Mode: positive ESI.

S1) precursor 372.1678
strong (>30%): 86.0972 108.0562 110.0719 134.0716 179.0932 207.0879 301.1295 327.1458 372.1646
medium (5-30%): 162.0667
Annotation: Tentative composition C18H22N5O4+. RT = 2.3 min.
Peak formulas, by exact mass: 372.1646 C18H22N5O4+ (precursor) | 327.1458 C17H19N4O3+ (CH3NO lost) | 301.1295 C15H17N4O3+ (C3H5NO lost) | 207.0879 C9H11N4O2+ | 179.0932 C8H11N4O+ | 162.0667 C8H8N3O+ | 134.0716 C7H8N3+ | 110.0719 C5H8N3+ | 108.0562 C5H6N3+ | 86.0972 C5H12N+

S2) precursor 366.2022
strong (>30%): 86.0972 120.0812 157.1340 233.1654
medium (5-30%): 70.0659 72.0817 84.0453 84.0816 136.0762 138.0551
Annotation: [M+H]+ of C18H27N3O5; a weak lead is Phe-Leu-Ser, CC(C)CC(NC(=O)C(N)Cc1ccccc1)C(=O)NC(CO)C(=O)O or something close to it. Likely class: Polypeptides. RT = 2.0 min.
Peak formulas, by exact mass: 233.1654 C14H21N2O+ | 157.1340 C8H17N2O+ | 138.0551 C7H8NO2+ | 136.0762 C8H10NO+ | 120.0812 C8H10N+ | 86.0972 C5H12N+ | 84.0816 C5H10N+ | 84.0453 C4H6NO+ | 72.0817 C4H10N+ | 70.0659 C4H8N+
Candidates for C18H27N3O5 [M+H]+, with the chance of each: Phe-Ile-Ser, CCC(C)C(NC(=O)C(N)Cc1ccccc1)C(=O)NC(CO)C(=O)O 17% | Phe-Leu-Ser, CC(C)CC(NC(=O)C(N)Cc1ccccc1)C(=O)NC(CO)C(=O)O 17% | Leu-Phe-Ser, CC(C)CC(N)C(=O)NC(Cc1ccccc1)C(=O)NC(CO)C(=O)O 3% | none of these 63%

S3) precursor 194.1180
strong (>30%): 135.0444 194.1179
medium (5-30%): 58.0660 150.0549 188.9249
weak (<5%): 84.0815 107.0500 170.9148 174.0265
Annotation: Tentatively (4-carboxyphenyl)methyl-trimethylazanium, C[N+](C)(C)Cc1ccc(C(=O)O)cc1 (C11H16NO2, [M]+). Likely class: Benzene and substituted derivatives. RT = 1.0 min.
Peak formulas, by exact mass: 194.1179 C11H16NO2+ (precursor) | 150.0549 C8H8NO2+ (C3H8 lost) | 135.0444 C8H7O2+ (C3H9N lost) | 107.0500 C7H7O+ (C4H9NO lost) | 58.0660 C3H8N+
Candidates for C11H16NO2 [M]+, with the chance of each: (4-carboxyphenyl)methyl-trimethylazanium, C[N+](C)(C)Cc1ccc(C(=O)O)cc1 67% | (3-carboxyphenyl)methyl-trimethylazanium, C[N+](C)(C)Cc1cccc(C(=O)O)c1 3% | none of these 30%

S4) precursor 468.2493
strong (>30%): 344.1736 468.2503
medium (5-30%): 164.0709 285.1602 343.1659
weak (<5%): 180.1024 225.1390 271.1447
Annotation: Candidate ion formulas, none certain: C26H34N3O5+, score 0.71. Top candidate: [M+H]+ of C26H33N3O5. Assuming C26H34N3O5+: main product ions: 343.1659 C19H23N2O4+, 285.1602 C17H21N2O2+, 164.0709 C9H10NO2+. RT = 3.4 min

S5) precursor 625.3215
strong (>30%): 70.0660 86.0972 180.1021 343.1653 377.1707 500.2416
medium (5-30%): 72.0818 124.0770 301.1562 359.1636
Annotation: Ion C33H45N4O8+, likely [M+H]+ of C33H44N4O8; structure open. RT = 3.3 min.
Peak formulas, by exact mass: 500.2416 C26H34N3O7+ | 377.1707 C19H25N2O6+ | 359.1636 C22H21N3O2+• | 343.1653 C19H23N2O4+ | 301.1562 C17H21N2O3+ | 180.1021 C10H14NO2+ | 124.0770 C7H10NO+ | 86.0972 C5H12N+ | 72.0818 C4H10N+ | 70.0660 C4H8N+

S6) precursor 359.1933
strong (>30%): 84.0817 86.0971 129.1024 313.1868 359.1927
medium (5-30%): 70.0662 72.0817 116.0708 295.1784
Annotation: Losses from the precursor: CH2O2 + H2O to 295.1784. Fragments with one fitting formula: 129.1024 C6H13N2O+, 116.0708 C5H10NO2+, 86.0971 C5H12N+, 84.0817 C5H10N+. Commonly read as 86.0971 (leucine or isoleucine immonium), 84.0817 (lysine or pipecolate immonium), though other structures fit. RT = 0.9 min

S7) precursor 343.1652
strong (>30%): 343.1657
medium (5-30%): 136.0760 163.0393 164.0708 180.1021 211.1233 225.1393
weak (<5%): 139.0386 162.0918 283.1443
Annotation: Losses from the precursor: C2H4O2 to 283.1443, C5H8O4 to 211.1233. Candidate ion formulas, none certain: C19H23N2O4+, score 0.77. Top candidate: [M+H]+ of C19H22N2O4. Assuming C19H23N2O4+: peaks explained: 283.1443 C17H19N2O2+, 225.1393 C15H17N2+, 211.1233 C14H15N2+, 180.1021 C10H14NO2+, 164.0708 C9H10NO2+, 163.0393 C9H7O3+, 162.0918 C10H12NO+, 139.0386 C7H7O3+, 136.0760 C8H10NO+. RT = 3.4 min

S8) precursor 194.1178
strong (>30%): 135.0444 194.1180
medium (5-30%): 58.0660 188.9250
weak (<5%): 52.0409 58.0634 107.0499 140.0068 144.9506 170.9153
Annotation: Tentatively (4-carboxyphenyl)methyl-trimethylazanium, C[N+](C)(C)Cc1ccc(C(=O)O)cc1 (C11H16NO2, [M]+). RT = 1.4 min.
Peak formulas, by exact mass: 194.1180 C11H16NO2+ (precursor) | 135.0444 C8H7O2+ (C3H9N lost) | 107.0499 C7H7O+ (C4H9NO lost) | 58.0660 C3H8N+
Candidates for C11H16NO2 [M]+, with the chance of each: (4-carboxyphenyl)methyl-trimethylazanium, C[N+](C)(C)Cc1ccc(C(=O)O)cc1 64% | (3-carboxyphenyl)methyl-trimethylazanium, C[N+](C)(C)Cc1cccc(C(=O)O)c1 3% | none of these 33%

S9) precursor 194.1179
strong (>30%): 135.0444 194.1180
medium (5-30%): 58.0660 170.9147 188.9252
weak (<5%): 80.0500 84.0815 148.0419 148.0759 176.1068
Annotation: Tentatively (4-carboxyphenyl)methyl-trimethylazanium, C[N+](C)(C)Cc1ccc(C(=O)O)cc1 (C11H16NO2, [M]+). RT = 0.8 min.
Peak formulas, by exact mass: 194.1180 C11H16NO2+ (precursor) | 176.1068 C11H14NO+ (H2O lost) | 148.0759 C9H10NO+ (C2H6O lost) | 135.0444 C8H7O2+ (C3H9N lost) | 84.0815 C5H10N+ | 80.0500 C5H6N+ | 58.0660 C3H8N+
Candidates for C11H16NO2 [M]+, with the chance of each: (4-carboxyphenyl)methyl-trimethylazanium, C[N+](C)(C)Cc1ccc(C(=O)O)cc1 65% | (3-carboxyphenyl)methyl-trimethylazanium, C[N+](C)(C)Cc1cccc(C(=O)O)c1 3% | none of these 32%

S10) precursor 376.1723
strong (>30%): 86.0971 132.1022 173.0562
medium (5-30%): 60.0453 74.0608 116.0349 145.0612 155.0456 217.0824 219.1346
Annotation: Tentative composition C15H26N3O8+. RT = 1.3 min.
Peak formulas, by exact mass: 219.1346 C9H19N2O4+ | 217.0824 C8H13N2O5+ | 173.0562 C6H9N2O4+ | 155.0456 C6H7N2O3+ | 145.0612 C5H9N2O3+ | 132.1022 C6H14NO2+ | 116.0349 C4H6NO3+ | 86.0971 C5H12N+ | 74.0608 C3H8NO+ | 60.0453 C2H6NO+
Candidates for C15H25N3O8 [M+H]+, with the chance of each: Glu-Asp-Ile, CCC(C)C(NC(=O)C(CC(=O)O)NC(=O)C(N)CCC(=O)O)C(=O)O 9% | Asp-Glu-Ile, CCC(C)C(NC(=O)C(CCC(=O)O)NC(=O)C(N)CC(=O)O)C(=O)O 7% | CCC(C)C(NC(=O)C(CC(=O)O)NC(=O)CNC(=O)C(C)O)C(=O)O (in silico) 4% | none of these 80%

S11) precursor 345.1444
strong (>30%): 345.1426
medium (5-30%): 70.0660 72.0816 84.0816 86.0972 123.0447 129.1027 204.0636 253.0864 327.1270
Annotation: Fragments with one fitting formula: 129.1027 C6H13N2O+, 123.0447 C7H7O2+, 86.0972 C5H12N+, 84.0816 C5H10N+, 72.0816 C4H10N+, 70.0660 C4H8N+. Commonly read as 86.0972 (leucine or isoleucine immonium), 84.0816 (lysine or pipecolate immonium), 70.0660 (proline immonium), though other structures fit. RT = 2.4 min

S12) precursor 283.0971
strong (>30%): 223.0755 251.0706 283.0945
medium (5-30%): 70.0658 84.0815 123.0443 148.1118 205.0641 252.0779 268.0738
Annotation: Losses from the precursor: CH4O to 251.0706, C2H4O2 to 223.0755. Fragments with one fitting formula: 123.0443 C7H7O2+, 84.0815 C5H10N+, 70.0658 C4H8N+. RT = 1.1 min

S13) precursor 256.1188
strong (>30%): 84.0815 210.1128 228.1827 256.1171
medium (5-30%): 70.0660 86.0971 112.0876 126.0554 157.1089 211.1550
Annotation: Losses from the precursor: CH2O2 to 210.1128. Fragments with one fitting formula: 126.0554 C6H8NO2+, 112.0876 C5H10N3+, 86.0971 C5H12N+, 84.0815 C5H10N+, 70.0660 C4H8N+. Commonly read as 86.0971 (leucine or isoleucine immonium), 84.0815 (lysine or pipecolate immonium), 70.0660 (proline immonium), though other structures fit. RT = 0.7 min

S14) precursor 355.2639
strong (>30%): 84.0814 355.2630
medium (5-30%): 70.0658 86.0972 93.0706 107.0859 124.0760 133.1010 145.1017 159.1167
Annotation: Fragments with one fitting formula: 159.1167 C12H15+, 145.1017 C11H13+, 133.1010 C10H13+, 124.0760 C7H10NO+, 107.0859 C8H11+, 93.0706 C7H9+, 86.0972 C5H12N+, 84.0814 C5H10N+, 70.0658 C4H8N+. Commonly read as 86.0972 (leucine or isoleucine immonium), 84.0814 (lysine or pipecolate immonium), 70.0658 (proline immonium), though other structures fit. RT = 3.0 min

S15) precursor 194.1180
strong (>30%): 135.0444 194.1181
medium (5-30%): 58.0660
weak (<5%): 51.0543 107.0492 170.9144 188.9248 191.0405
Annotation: Tentatively (4-carboxyphenyl)methyl-trimethylazanium, C[N+](C)(C)Cc1ccc(C(=O)O)cc1 (C11H16NO2, [M]+). RT = 1.9 min.
Peak formulas, by exact mass: 194.1181 C11H16NO2+ (precursor) | 135.0444 C8H7O2+ (C3H9N lost) | 107.0492 C7H7O+ (C4H9NO lost) | 58.0660 C3H8N+
Candidates for C11H16NO2 [M]+, with the chance of each: (4-carboxyphenyl)methyl-trimethylazanium, C[N+](C)(C)Cc1ccc(C(=O)O)cc1 57% | (3-carboxyphenyl)methyl-trimethylazanium, C[N+](C)(C)Cc1cccc(C(=O)O)c1 6% | none of these 37%

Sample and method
Sample origin: Homo sapiens
Instrument: Q Exactive
Study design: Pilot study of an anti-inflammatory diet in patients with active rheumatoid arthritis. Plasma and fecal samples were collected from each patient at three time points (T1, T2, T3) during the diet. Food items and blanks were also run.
Material: feces
Extract: methanol-water (1:1)
Method: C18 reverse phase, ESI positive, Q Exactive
Time: visit T2
Treatment: anti-inflammatory diet
Clinical group: rheumatoid arthritis
Dataset: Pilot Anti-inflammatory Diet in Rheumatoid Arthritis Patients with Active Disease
Tags: rheumatoid arthritis, diet
